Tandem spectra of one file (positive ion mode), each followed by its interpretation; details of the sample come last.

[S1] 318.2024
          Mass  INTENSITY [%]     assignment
       318.203             34 C14H28N3O5+ precursor
       300.193             12
       272.170             18
       227.175             11 C12H23N2O2+ (C2H5NO3 lost)
       205.115             27
       202.129             13
       201.123             65   C9H17N2O3+
       187.109             78
       173.130            100
       159.112             62   C7H15N2O2+
       143.117             21    C7H15N2O+
       132.101             29    C6H14NO2+
       129.103             33    C6H13N2O+
       120.080             19      C8H10N+
       118.082             16
       116.071             12    C5H10NO2+
       110.072             12
        86.095             76      C5H12N+
Assignment: Likely formula C14H27N3O5 ([M+H]+, ion C14H28N3O5+). This scan alone may not settle the call. Elutes at 2.2 min.

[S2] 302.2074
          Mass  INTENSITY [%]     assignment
       287.139             69
       260.200             10
       203.139             10 C9H19N2O3+ (C5H9NO lost)
       186.133             12
       185.128            100   C9H17N2O2+
       171.113             62   C8H15N2O2+
       170.061             33
       159.092             54    C10H11N2+
       157.133             86    C8H17N2O+
       144.079             10
       143.117             49
       132.082             34
       130.066             17
       129.101             16
       120.085             10
       116.068             16
        86.095             53
        84.081             13      C5H10N+
Assignment: Likely formula C14H27N3O4 ([M+H]+, ion C14H28N3O4+). This scan alone may not settle the call. Elutes at 2.2 min.
Structure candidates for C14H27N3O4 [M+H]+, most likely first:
  Ala-Leu-Val, CC(C)CC(NC(=O)C(C)N)C(=O)NC(C(=O)O)C(C)C 0.16
  Ala-Ile-Val, CCC(C)C(NC(=O)C(C)N)C(=O)NC(C(=O)O)C(C)C 0.08
  Ala-Val-Leu, CC(C)CC(NC(=O)C(NC(=O)C(C)N)C(C)C)C(=O)O 0.03
  something else 0.73

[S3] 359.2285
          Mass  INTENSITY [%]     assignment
       359.227             77 C16H31N4O5+ precursor
       357.219             15
       342.202             18 C16H28N3O5+ (NH3 lost)
       244.170             12
       243.133             92
       242.150             59  C11H20N3O3+
       229.121             46  C13H15N3O+•
       228.136             39
       215.136             23
       201.124             26   C9H17N2O3+
       197.126             18
       183.114             29
       157.134             14    C8H17N2O+
       132.100             28
       129.102             25    C6H13N2O+
       120.080             18      C8H10N+
       116.071             21    C5H10NO2+
        86.096            100      C5H12N+
Assignment: Likely formula C16H30N4O5 ([M+H]+, ion C16H31N4O5+). Elutes at 2.2 min.

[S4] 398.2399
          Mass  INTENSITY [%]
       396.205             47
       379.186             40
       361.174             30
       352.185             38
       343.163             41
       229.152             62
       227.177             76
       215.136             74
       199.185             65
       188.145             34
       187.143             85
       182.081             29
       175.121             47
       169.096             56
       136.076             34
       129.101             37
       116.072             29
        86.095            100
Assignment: Fragments with one fitting formula: 136.076 C8H10NO+. Commonly read as 136.076 (tyrosine immonium), though other structures fit. Elutes at 2.1 min.

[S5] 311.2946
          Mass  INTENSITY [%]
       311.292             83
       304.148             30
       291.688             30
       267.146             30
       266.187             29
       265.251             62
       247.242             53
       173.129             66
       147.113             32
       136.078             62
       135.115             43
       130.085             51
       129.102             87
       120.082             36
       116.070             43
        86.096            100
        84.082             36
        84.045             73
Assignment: Fragments with one fitting formula: 86.096 C5H12N+, 84.045 C4H6NO+. Commonly read as 86.096 (leucine or isoleucine immonium), 84.045 (glutamate or glutamine fragment), though other structures fit. Elutes at 2.2 min.

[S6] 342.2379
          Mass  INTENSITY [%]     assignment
       333.689              9
       326.168             23
       309.143             21
       228.175             21
       228.136             10
       227.176             87
       201.122             27   C9H17N2O3+
       199.180             22   C11H23N2O+
       187.144              9   C9H19N2O2+
       175.117             15
       136.073             15
       132.100             14
       129.100             15
       120.081             16      C8H10N+
       116.070             71    C5H10NO2+
       106.051              9
       102.053             12
        86.096            100      C5H12N+
Assignment: Likely formula C17H31N3O4 ([M+H]+, ion C17H32N3O4+). This scan alone may not settle the call. Elutes at 2.3 min.
Structure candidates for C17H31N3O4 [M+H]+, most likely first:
  Ile-Ile-Pro, CCC(C)C(N)C(=O)NC(C(=O)N1CCCC1C(=O)O)C(C)CC 0.14
  Leu-Ile-Pro, CCC(C)C(NC(=O)C(N)CC(C)C)C(=O)N1CCCC1C(=O)O 0.12
  Ile-Leu-Pro, CCC(C)C(N)C(=O)NC(CC(C)C)C(=O)N1CCCC1C(=O)O 0.12
  Leu-Leu-Pro, CC(C)CC(N)C(=O)NC(CC(C)C)C(=O)N1CCCC1C(=O)O 0.08
  something else 0.54

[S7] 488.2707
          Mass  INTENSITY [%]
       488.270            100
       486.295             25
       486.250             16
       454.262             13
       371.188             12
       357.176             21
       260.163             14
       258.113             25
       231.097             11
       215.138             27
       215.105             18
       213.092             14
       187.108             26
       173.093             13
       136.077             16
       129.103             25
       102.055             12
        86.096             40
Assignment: Fragments with one fitting formula: 102.055 C4H8NO2+. Elutes at 2.3 min.

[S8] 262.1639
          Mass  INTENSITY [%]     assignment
       262.164            100 C12H24NO5+ precursor
       243.133             10
       226.142             24
       217.100              9
       209.117             11 C12H17O3+ (2 H2O + NH3 lost)
       184.133             31 C10H18NO2+ (C2H6O3 lost)
       182.153              8 C11H20NO+ (CH4O4 lost)
       166.123             10 C10H16NO+ (C2H8O4 lost)
       166.088              9
       148.098             13
       132.101             65    C6H14NO2+
       129.104             13
       120.080             48      C8H10N+
       116.071             20    C5H10NO2+
       102.056             12
        87.099              8
        86.096             60      C5H12N+
        84.082             12      C5H10N+
Assignment: Best ion formula, uncertain: C12H24NO5+. This scan alone may not settle the call. Elutes at 2.1 min.

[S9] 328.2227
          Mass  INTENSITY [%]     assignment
       328.223            100 C16H30N3O4+ precursor
       326.709              3
       274.156              3
       229.155              6 C11H21N2O3+ (C5H9NO lost)
       216.142              5
       215.139             46  C10H19N2O3+
       213.160             29  C11H21N2O2+
       212.138              3  C10H18N3O2+
       211.143             14  C11H19N2O2+
       197.131              7      C15H17+
       185.167             14
       183.147              5
       169.131              3
       143.117              3    C7H15N2O+
       136.075              9     C8H10NO+
       120.082              3      C8H10N+
       116.070              9    C5H10NO2+
        86.095             14
Assignment: [M+H]+ of C16H29N3O4; a weak lead is Ile-Pro-Val, CCC(C)C(N)C(=O)N1CCCC1C(=O)NC(C(=O)O)C(C)C or something close to it. Elutes at 2.3 min.
Structure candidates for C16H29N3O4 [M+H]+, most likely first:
  Ile-Pro-Val, CCC(C)C(N)C(=O)N1CCCC1C(=O)NC(C(=O)O)C(C)C 0.14
  Leu-Pro-Val, CC(C)CC(N)C(=O)N1CCCC1C(=O)NC(C(=O)O)C(C)C 0.06
  Leu-Val-Pro, CC(C)CC(N)C(=O)NC(C(=O)N1CCCC1C(=O)O)C(C)C 0.03
  something else 0.77

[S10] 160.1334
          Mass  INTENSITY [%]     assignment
       160.133            100 C8H18NO2+ precursor
       141.957              6
       115.978              4
       114.127             19 C7H16N+ (CH2O2 lost)
        87.957              5
        87.101              3
        86.097             73 C5H12N+ (C3H6O2 lost)
Assignment: The ion is C8H18NO2+. This scan alone may not settle the call. Elutes at 2.2 min.

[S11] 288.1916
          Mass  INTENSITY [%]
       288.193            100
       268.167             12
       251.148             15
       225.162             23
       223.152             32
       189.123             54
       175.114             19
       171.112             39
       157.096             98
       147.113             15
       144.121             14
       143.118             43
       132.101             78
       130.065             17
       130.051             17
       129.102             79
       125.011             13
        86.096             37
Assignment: Fragments with one fitting formula: 171.112 C8H15N2O2+, 147.113 C6H15N2O2+, 143.118 C7H15N2O+, 86.096 C5H12N+. Commonly read as 86.096 (leucine or isoleucine immonium), though other structures fit. Elutes at 2.2 min.

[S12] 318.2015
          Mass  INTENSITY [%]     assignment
       318.201             24 C14H28N3O5+ precursor
       229.155             12 C11H21N2O3+ (C3H7NO2 lost)
       215.114             12
       201.122             52
       187.142             14
       187.106             29
       181.098             15
       177.100             11
       173.128             31   C8H17N2O2+
       161.073             18
       147.114             10
       143.117             11    C7H15N2O+
       132.102             36    C6H14NO2+
       129.100             10
       128.111             10
       120.079             58
       115.089             12
        86.096            100      C5H12N+
Assignment: Likely formula C14H27N3O5 ([M+H]+, ion C14H28N3O5+). This scan alone may not settle the call. Elutes at 2.3 min.

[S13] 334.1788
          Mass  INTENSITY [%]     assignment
       334.177             66 C14H28N3O4S+ precursor
       332.218             51
       263.138             37
       233.154             31
       229.155             26  C11H21N2O3+
       219.130             22
       215.139             38  C10H19N2O3+
       205.096             24  C11H13N2O2+
       201.122            100   C9H17N2O3+
       188.071             80
       187.146             25
       185.127             22
       173.129             75   C8H17N2O2+
       169.098             24   C8H13N2O2+
       157.133             24    C8H17N2O+
       129.101             30    C6H13N2O+
       120.081             40      C8H10N+
        86.096             54      C5H12N+
Assignment: Likely formula C14H27N3O4S ([M+H]+, ion C14H28N3O4S+). This scan alone may not settle the call. Elutes at 2.2 min.
Structure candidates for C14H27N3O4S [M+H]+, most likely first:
  Met-Leu-Ala, CSCCC(N)C(=O)NC(CC(C)C)C(=O)NC(C)C(=O)O 0.11
  Met-Ile-Ala, CCC(C)C(NC(=O)C(N)CCSC)C(=O)NC(C)C(=O)O 0.07
  something else 0.82

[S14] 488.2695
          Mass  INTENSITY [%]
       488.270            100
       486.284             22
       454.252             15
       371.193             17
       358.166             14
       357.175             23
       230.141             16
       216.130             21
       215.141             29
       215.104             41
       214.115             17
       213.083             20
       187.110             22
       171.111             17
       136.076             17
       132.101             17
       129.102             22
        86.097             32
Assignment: Fragments with one fitting formula: 136.076 C8H10NO+, 129.102 C6H13N2O+, 86.097 C5H12N+. Commonly read as 136.076 (tyrosine immonium), 86.097 (leucine or isoleucine immonium), though other structures fit. Elutes at 2.3 min.

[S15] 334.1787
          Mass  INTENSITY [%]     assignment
       334.175             46 C14H28N3O4S+ precursor
       332.215             46
       263.139             32
       261.158             16
       233.150             44  C10H21N2O4+
       221.100             11    C13H17OS+
       219.133             15   C9H19N2O4+
       215.139             29  C10H19N2O3+
       201.122            100   C9H17N2O3+
       188.071             22
       187.145             21
       173.128             55   C8H17N2O2+
       169.098             20   C8H13N2O2+
       157.133             16    C8H17N2O+
       141.101             14
       132.102             23    C6H14NO2+
       120.079             20
        86.096             58      C5H12N+
Assignment: Likely formula C14H27N3O4S ([M+H]+, ion C14H28N3O4S+). This scan alone may not settle the call. Elutes at 2.2 min.
Structure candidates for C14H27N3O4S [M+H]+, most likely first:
  Met-Leu-Ala, CSCCC(N)C(=O)NC(CC(C)C)C(=O)NC(C)C(=O)O 0.11
  Met-Ile-Ala, CCC(C)C(NC(=O)C(N)CCSC)C(=O)NC(C)C(=O)O 0.07
  something else 0.82

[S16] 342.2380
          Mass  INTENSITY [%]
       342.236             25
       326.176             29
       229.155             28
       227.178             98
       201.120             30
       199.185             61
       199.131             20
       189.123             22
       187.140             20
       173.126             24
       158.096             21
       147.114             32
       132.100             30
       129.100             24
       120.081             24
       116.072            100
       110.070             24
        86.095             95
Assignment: Best ion formula, uncertain: C17H32N3O4+. Much of the strong signal is not assigned to this ion. Elutes at 2.3 min.

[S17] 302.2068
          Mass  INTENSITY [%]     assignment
       302.206             21 C14H28N3O4+ precursor
       244.166             14 C11H22N3O3+ (C3H6O lost)
       231.168             12
       201.124             11   C9H17N2O3+
       185.129             50   C9H17N2O2+
       183.153              9
       172.113             10
       171.113            100   C8H15N2O2+
       157.134             27    C8H17N2O+
       144.124             10
       143.118             93    C7H15N2O+
       136.074              8
       132.102             14    C6H14NO2+
       129.106              9
       116.069             12
       110.071              9      C5H8N3+
        86.096             28      C5H12N+
        84.081              9      C5H10N+
Assignment: Likely formula C14H27N3O4 ([M+H]+, ion C14H28N3O4+). Elutes at 2.2 min.
Structure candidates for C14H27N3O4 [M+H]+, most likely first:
  Ala-Leu-Val, CC(C)CC(NC(=O)C(C)N)C(=O)NC(C(=O)O)C(C)C 0.16
  Ala-Ile-Val, CCC(C)C(NC(=O)C(C)N)C(=O)NC(C(=O)O)C(C)C 0.09
  Ala-Val-Leu, CC(C)CC(NC(=O)C(NC(=O)C(C)N)C(C)C)C(=O)O 0.03
  something else 0.72

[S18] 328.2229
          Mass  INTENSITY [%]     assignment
       328.222            100 C16H30N3O4+ precursor
       231.169              6
       229.155              7 C11H21N2O3+ (C5H9NO lost)
       216.142              6
       215.139             75  C10H19N2O3+
       213.160             12  C11H21N2O2+
       211.144             14  C11H19N2O2+
       197.128              6  C10H17N2O2+
       185.167              4
       183.150              7
       183.114              3
       169.133              6    C9H17N2O+
       143.119              3
       136.076             19     C8H10NO+
       129.101              3
       118.086              5    C5H12NO2+
       116.071              5    C5H10NO2+
        86.096             15      C5H12N+
Assignment: [M+H]+ of C16H29N3O4; a weak lead is Ile-Pro-Val, CCC(C)C(N)C(=O)N1CCCC1C(=O)NC(C(=O)O)C(C)C or something close to it. Elutes at 2.3 min.
Structure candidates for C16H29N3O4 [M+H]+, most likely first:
  Ile-Pro-Val, CCC(C)C(N)C(=O)N1CCCC1C(=O)NC(C(=O)O)C(C)C 0.14
  Leu-Pro-Val, CC(C)CC(N)C(=O)N1CCCC1C(=O)NC(C(=O)O)C(C)C 0.06
  Leu-Val-Pro, CC(C)CC(N)C(=O)NC(C(=O)N1CCCC1C(=O)O)C(C)C 0.03
  something else 0.77

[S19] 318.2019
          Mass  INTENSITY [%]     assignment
       318.198             21
       219.134             24 C9H19N2O4+ (C5H9NO lost)
       205.117             31
       201.123            100   C9H17N2O3+
       187.108             62   C8H15N2O3+
       173.130             88
       159.111             64
       155.083             14
       147.114             15
       143.118             18    C7H15N2O+
       132.101             17    C6H14NO2+
       129.103             21    C6H13N2O+
       120.081             57      C8H10N+
       116.070             62    C5H10NO2+
       110.070             28      C5H8N3+
       104.053             21
        86.096             97      C5H12N+
        84.081             24      C5H10N+
Assignment: Likely formula C14H27N3O5 ([M+H]+, ion C14H28N3O5+). This scan alone may not settle the call. Elutes at 2.2 min.

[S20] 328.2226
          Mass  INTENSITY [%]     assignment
       328.223            100 C16H30N3O4+ precursor
       230.158              3
       229.156             21   C14H19N3+•
       216.142              9
       215.139             53  C10H19N2O3+
       213.159             22  C11H21N2O2+
       211.142              9
       197.129              6
       185.165             19   C10H21N2O+
       183.150              4
       169.132              4
       143.118             11    C7H15N2O+
       136.074             16
       132.100              5
       129.102              4    C6H13N2O+
       120.081              4      C8H10N+
       116.070              9    C5H10NO2+
        86.095             25
Assignment: [M+H]+ of C16H29N3O4; a weak lead is Ile-Pro-Val, CCC(C)C(N)C(=O)N1CCCC1C(=O)NC(C(=O)O)C(C)C or something close to it. Elutes at 2.3 min.
Structure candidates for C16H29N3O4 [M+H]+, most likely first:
  Ile-Pro-Val, CCC(C)C(N)C(=O)N1CCCC1C(=O)NC(C(=O)O)C(C)C 0.14
  Leu-Pro-Val, CC(C)CC(N)C(=O)N1CCCC1C(=O)NC(C(=O)O)C(C)C 0.06
  Leu-Val-Pro, CC(C)CC(N)C(=O)NC(C(=O)N1CCCC1C(=O)O)C(C)C 0.03
  something else 0.77

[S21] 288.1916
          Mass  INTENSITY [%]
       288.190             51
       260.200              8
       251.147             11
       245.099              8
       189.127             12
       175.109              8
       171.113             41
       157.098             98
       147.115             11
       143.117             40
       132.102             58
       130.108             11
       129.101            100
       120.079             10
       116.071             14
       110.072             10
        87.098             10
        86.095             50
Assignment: Fragments with one fitting formula: 171.113 C8H15N2O2+, 157.098 C7H13N2O2+, 132.102 C6H14NO2+, 116.071 C5H10NO2+. Elutes at 2.2 min.

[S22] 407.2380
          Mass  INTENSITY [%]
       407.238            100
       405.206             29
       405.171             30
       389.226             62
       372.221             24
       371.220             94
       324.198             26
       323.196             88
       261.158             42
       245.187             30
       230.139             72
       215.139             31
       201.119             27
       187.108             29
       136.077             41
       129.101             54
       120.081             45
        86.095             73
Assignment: Best ion formula, uncertain: C18H35N2O8+. Elutes at 2.2 min.

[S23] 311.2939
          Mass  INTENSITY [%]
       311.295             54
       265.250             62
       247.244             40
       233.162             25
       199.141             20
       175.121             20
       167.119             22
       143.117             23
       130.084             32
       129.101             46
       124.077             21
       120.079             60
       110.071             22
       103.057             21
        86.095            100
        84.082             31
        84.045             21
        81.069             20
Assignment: Fragments with one fitting formula: 110.071 C5H8N3+. Commonly read as 110.071 (histidine immonium), though other structures fit. Elutes at 2.3 min.

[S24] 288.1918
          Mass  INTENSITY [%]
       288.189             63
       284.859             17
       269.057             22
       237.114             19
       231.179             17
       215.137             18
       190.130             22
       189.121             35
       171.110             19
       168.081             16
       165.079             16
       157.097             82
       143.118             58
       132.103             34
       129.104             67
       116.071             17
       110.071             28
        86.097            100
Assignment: Fragments with one fitting formula: 157.097 C7H13N2O2+, 143.118 C7H15N2O+, 116.071 C5H10NO2+, 110.071 C5H8N3+, 86.097 C5H12N+. Commonly read as 110.071 (histidine immonium), 86.097 (leucine or isoleucine immonium), though other structures fit. Elutes at 2.2 min.

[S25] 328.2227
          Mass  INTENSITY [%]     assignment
       328.223            100 C16H30N3O4+ precursor
       229.156             11
       216.141              8
       215.139             70  C10H19N2O3+
       214.163              5
       213.158             13
       211.145             12  C11H19N2O2+
       197.129              6  C10H17N2O2+
       185.166              7
       183.148              6   C10H19N2O+
       169.134              5    C9H17N2O+
       147.113              2
       136.076             24     C8H10NO+
       116.071              5    C5H10NO2+
        86.095             12
Assignment: [M+H]+ of C16H29N3O4; a weak lead is Ile-Pro-Val, CCC(C)C(N)C(=O)N1CCCC1C(=O)NC(C(=O)O)C(C)C or something close to it. Elutes at 2.3 min.
Structure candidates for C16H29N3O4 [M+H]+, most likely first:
  Ile-Pro-Val, CCC(C)C(N)C(=O)N1CCCC1C(=O)NC(C(=O)O)C(C)C 0.14
  Leu-Pro-Val, CC(C)CC(N)C(=O)N1CCCC1C(=O)NC(C(=O)O)C(C)C 0.06
  Leu-Val-Pro, CC(C)CC(N)C(=O)NC(C(=O)N1CCCC1C(=O)O)C(C)C 0.03
  something else 0.77

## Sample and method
Species: Mus musculus
MS platform: maXis
Study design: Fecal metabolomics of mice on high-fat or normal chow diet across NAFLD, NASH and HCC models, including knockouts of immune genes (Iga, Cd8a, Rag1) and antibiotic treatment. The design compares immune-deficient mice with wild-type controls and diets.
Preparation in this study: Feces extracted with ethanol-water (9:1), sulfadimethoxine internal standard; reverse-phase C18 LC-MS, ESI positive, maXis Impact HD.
Strain: C57Bl/6
Treatment: high-fat diet
Method: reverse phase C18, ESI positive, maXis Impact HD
Time: 11 months
Material: feces
Antibiotics: none
Extract: ethanol-water (9:1)
Health: HCC
Data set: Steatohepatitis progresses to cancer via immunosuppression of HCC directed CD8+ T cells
